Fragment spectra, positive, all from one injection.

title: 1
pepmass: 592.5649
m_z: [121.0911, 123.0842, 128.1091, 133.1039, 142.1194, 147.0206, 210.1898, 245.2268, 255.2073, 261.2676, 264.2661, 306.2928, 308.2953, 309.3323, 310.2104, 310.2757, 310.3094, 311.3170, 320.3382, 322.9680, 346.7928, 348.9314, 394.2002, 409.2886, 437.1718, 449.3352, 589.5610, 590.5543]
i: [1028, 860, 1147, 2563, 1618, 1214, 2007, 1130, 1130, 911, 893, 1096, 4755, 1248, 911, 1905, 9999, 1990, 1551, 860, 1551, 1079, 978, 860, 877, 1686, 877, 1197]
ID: Best ion formula, uncertain: C38H74NO3+. Observed at 8.6 min.
Chance of each structure for C38H73NO3 [M+H]+: 2-(octadecanoylamino)ethyl (Z)-octadec-9-enoate, CCCCCCCCC=CCCCCCCCC(=O)OCCNC(=O)CCCCCCCCCCCCCCCCC (0.10); something else (0.90)
Peak assignments: 245.2268 C18H29+; 264.2661 C18H34N+; 308.2953 C20H38NO+; 310.2757 C19H36NO2+; 310.3094 C20H40NO+

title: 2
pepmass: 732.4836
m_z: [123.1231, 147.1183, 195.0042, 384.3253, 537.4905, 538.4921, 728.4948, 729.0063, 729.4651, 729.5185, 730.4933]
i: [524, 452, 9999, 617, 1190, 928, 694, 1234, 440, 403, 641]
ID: Best ion formula, uncertain: C38H71NO10P+. This scan alone may not settle the call. Observed at 8.4 min.
Peak assignments: 195.0042 C5H8O6P+; 384.3253 C26H42NO+

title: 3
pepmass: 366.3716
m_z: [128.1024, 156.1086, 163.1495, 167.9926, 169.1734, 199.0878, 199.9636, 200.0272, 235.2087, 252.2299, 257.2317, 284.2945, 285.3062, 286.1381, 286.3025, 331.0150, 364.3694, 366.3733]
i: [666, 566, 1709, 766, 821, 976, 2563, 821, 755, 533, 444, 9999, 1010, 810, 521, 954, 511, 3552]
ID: Best ion formula, uncertain: C24H48NO+. Observed at 8.8 min.
Peak assignments: 252.2299 C16H30NO+; 284.2945 C18H38NO+ (C6H10 lost)

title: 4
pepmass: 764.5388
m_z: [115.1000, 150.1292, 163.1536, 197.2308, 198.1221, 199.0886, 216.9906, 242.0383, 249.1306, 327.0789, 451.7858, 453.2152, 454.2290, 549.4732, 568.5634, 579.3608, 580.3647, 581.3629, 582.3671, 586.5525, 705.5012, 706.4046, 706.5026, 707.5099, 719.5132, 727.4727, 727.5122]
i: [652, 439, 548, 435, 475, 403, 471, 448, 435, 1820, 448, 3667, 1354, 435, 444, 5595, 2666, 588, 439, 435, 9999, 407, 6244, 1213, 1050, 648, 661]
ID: Mass differences fit CH3NO to 719.5132. Low-mass fragments fit 163.1536 C6H19N4O+. Observed at 8.9 min.

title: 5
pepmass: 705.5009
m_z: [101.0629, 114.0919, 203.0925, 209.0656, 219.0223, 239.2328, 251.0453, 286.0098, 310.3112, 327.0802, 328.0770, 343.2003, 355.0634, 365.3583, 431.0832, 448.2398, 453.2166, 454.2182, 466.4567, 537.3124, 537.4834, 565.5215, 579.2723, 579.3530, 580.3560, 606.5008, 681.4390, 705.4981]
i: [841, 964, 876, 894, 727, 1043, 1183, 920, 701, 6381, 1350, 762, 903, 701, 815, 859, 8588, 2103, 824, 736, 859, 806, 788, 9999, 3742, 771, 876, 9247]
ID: Low-mass fragments fit 114.0919 C6H12NO+. Observed at 9.1 min.

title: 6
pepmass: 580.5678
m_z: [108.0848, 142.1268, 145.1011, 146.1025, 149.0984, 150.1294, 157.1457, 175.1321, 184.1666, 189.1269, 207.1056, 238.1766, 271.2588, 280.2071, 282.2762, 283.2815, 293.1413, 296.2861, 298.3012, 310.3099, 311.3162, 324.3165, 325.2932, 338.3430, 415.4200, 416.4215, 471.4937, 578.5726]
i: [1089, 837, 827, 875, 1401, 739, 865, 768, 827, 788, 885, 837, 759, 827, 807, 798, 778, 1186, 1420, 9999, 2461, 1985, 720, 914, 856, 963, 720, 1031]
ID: Best ion formula, uncertain: C37H74NO3+. This scan alone may not settle the call. Observed at 9.0 min.

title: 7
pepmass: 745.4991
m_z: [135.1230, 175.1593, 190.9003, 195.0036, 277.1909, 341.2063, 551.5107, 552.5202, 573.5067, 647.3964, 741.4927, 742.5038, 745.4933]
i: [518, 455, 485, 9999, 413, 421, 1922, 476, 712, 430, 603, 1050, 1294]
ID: C38H75NaO10P+; most likely C38H75O10P as [M+Na]+. No structure assigned. Class: Glycerophospholipids. Observed at 8.9 min.
Peak assignments: 573.5067 C34H69O6+; 745.4933 precursor

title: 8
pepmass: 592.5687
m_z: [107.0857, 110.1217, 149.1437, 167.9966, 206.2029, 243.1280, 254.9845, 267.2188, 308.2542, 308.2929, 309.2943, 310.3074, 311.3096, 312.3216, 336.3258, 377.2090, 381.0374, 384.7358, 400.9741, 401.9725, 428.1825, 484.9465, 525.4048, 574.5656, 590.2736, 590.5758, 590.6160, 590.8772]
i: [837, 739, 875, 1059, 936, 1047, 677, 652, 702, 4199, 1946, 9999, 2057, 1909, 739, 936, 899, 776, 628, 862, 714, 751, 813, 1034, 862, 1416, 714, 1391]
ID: Best ion formula, uncertain: C38H74NO3+. Observed at 8.7 min.
Peak assignments: 107.0857 C8H11+; 308.2929 C20H38NO+; 310.3074 C20H40NO+; 336.3258 C22H42NO+

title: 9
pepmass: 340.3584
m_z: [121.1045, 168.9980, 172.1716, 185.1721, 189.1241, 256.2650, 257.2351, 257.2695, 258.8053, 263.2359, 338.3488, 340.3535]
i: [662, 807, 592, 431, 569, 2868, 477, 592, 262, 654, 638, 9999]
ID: Best ion formula, uncertain: C22H46NO+. Observed at 8.9 min.

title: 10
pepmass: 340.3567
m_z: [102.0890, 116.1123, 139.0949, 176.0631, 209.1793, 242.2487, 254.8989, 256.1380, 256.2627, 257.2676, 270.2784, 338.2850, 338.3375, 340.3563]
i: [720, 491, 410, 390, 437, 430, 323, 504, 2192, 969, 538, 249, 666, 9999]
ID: C22H46NO+; most likely C22H45NO as [M+H]+. No structure assigned. Observed at 8.9 min.

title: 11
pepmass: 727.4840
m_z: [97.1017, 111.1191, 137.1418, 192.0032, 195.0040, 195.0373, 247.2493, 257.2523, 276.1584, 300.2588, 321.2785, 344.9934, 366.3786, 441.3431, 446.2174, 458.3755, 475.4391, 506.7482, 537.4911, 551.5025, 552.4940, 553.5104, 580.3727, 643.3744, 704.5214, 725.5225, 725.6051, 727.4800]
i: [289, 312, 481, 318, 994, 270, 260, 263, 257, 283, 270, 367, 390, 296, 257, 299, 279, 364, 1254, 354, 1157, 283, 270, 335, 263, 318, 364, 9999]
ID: Best ion formula, uncertain: C38H73NaO9P+. Another ion of the same compound would help confirm this. Observed at 8.9 min.

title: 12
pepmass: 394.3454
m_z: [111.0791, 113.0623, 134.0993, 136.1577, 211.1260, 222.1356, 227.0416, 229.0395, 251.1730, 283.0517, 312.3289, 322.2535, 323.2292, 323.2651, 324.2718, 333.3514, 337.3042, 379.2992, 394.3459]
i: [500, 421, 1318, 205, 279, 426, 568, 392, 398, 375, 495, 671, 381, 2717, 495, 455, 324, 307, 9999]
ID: The ion is C28H44N+. This scan alone may not settle the call. Observed at 9.1 min.

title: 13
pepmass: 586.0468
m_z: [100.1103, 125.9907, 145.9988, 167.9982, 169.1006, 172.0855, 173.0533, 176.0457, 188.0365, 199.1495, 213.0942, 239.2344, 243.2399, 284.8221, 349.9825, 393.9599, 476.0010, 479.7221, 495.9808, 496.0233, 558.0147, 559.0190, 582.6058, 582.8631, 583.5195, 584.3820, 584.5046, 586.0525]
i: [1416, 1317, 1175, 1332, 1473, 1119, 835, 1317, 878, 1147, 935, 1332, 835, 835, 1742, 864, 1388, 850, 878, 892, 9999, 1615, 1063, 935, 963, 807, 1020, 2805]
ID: Mass differences fit C2H4 to 558.0147. Observed at 8.6 min.

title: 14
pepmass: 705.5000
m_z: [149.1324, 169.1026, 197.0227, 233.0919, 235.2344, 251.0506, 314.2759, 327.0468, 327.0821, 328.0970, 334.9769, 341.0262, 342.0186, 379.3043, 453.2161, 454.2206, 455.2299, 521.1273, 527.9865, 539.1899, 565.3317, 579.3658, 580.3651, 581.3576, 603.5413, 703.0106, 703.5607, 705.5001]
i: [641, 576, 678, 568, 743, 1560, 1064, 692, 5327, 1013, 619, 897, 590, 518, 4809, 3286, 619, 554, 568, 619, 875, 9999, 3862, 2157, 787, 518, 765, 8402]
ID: Best ion formula, uncertain: C45H70O4P+. Observed at 9.1 min.

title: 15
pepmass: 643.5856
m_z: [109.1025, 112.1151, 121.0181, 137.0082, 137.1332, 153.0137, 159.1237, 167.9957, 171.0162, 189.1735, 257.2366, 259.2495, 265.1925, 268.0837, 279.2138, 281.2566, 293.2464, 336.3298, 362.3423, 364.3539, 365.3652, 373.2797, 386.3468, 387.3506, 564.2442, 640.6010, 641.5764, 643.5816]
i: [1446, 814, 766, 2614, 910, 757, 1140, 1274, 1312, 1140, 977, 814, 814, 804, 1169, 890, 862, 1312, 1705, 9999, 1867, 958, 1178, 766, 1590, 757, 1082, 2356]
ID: Low-mass fragments fit 137.1332 C10H17+. Observed at 9.0 min.

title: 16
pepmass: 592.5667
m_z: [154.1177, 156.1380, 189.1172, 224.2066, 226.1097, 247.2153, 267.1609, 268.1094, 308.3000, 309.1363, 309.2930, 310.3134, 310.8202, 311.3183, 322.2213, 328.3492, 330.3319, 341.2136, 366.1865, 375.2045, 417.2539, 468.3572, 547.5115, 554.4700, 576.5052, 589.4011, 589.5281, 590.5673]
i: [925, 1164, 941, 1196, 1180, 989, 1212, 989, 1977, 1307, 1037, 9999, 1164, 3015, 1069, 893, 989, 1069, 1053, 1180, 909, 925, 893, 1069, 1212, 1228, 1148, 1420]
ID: Best ion formula, uncertain: C38H74NO3+. Observed at 8.6 min.

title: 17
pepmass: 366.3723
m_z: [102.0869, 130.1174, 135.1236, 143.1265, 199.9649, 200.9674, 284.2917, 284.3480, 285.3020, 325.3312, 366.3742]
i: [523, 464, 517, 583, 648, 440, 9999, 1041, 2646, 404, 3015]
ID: The ion is C24H48NO+. This scan alone may not settle the call. Some main peaks are unassigned, so the spectrum may be mixed. Observed at 8.8 min.

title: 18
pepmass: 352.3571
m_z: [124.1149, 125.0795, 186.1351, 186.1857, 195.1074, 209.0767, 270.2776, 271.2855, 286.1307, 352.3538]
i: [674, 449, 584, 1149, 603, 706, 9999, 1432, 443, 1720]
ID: C23H46NO+; most likely C23H45NO as [M+H]+. No structure assigned. Observed at 8.6 min.
Chance of each structure for C23H45NO [M+H]+: N-cyclohexylheptadecanamide, CCCCCCCCCCCCCCCCC(=O)NC1CCCCC1 (0.25); CCCCCCCCCCCCCCCC(=O)N(C)C1CCCCC1 (in silico) (0.04); something else (0.71)
Peak assignments: 186.1857 C11H24NO+; 270.2776 C17H36NO+ (C6H10 lost); 352.3538 precursor

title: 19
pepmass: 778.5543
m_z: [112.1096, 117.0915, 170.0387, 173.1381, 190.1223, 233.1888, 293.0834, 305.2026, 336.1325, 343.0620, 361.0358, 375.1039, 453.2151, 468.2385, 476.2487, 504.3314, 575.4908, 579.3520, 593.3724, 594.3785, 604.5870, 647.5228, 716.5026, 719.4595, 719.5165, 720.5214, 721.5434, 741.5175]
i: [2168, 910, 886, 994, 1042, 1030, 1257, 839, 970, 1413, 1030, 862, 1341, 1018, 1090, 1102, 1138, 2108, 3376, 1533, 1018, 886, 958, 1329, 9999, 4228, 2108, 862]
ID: Low-mass fragments fit 173.1381 C7H17N4O+, 117.0915 C6H13O2+. Observed at 8.9 min.

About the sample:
Instrument: maXis
Method: C18 UHPLC, maXis Q-TOF ESI
Run type: blank
Study: 20180213 NSF FGA metadata MassIVE
Accession: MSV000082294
